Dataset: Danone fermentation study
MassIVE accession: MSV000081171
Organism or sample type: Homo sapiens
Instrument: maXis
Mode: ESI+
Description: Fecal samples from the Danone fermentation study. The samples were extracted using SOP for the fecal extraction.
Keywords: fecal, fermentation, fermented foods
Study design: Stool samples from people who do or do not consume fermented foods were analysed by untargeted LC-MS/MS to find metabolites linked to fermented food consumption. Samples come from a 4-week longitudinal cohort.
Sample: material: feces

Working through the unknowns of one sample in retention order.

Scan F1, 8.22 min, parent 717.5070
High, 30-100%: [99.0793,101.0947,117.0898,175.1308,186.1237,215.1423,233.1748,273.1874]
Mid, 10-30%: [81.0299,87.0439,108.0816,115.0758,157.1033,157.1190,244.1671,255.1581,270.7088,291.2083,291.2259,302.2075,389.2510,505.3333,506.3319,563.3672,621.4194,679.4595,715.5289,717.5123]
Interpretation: By mass alone: 115.0758 C6H11O2+, 87.0439 C4H7O2+.

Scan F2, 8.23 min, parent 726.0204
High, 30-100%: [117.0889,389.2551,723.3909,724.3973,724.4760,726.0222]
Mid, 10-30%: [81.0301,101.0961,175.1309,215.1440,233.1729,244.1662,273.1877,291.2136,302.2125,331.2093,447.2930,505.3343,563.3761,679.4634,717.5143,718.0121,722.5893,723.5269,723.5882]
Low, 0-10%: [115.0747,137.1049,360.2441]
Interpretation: By mass alone: 101.0961 C6H13O+.

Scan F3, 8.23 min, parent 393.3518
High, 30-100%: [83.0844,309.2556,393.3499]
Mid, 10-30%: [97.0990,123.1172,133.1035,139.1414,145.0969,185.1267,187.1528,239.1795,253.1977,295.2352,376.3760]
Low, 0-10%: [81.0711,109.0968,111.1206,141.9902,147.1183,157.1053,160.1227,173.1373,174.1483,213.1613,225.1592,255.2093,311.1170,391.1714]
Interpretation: Tentative composition C29H45+. A better scan would help confirm this.
Peak formulas, by exact mass: 83.0844: C6H11+; 123.1172: C9H15+; 239.1795: C18H23+; 255.2093: C19H27+; 309.2556: C23H33+ loss of C6H12; 393.3499: precursor

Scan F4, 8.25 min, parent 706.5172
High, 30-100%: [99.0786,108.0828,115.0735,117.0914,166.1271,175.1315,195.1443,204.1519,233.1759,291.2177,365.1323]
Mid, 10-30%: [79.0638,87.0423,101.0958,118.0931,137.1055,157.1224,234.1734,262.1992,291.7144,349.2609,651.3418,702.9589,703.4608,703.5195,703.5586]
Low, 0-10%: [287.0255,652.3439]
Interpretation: By mass alone: 157.1224 C9H17O2+, 117.0914 C6H13O2+.

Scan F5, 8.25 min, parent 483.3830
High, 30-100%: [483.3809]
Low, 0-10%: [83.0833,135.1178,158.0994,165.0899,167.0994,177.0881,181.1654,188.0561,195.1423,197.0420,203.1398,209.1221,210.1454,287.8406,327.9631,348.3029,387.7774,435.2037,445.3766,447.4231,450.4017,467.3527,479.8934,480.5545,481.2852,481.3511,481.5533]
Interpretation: Tentative composition C32H51O3+. A better scan would help confirm this.

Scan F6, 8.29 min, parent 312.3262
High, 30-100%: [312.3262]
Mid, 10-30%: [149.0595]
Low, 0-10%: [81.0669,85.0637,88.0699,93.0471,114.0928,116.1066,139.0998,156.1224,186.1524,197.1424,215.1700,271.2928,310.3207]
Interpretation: Tentative composition C20H42NO+. A better scan would help confirm this.

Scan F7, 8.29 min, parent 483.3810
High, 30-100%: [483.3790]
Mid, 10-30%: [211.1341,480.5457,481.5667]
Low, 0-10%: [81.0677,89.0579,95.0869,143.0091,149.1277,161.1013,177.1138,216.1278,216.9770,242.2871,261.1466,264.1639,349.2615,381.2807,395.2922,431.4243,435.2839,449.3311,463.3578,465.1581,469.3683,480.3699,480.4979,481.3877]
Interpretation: By mass alone: 149.1277 C6H17N2O2+.

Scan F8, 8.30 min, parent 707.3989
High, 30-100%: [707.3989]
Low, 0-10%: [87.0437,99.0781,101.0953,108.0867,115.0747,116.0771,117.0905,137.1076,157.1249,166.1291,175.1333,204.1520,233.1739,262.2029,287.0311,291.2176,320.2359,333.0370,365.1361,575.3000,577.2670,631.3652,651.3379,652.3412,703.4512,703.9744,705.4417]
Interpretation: Losses from the precursor: C4H8 to 651.3379. By mass alone: 137.1076 C8H13N2+, 87.0437 C4H7O2+.
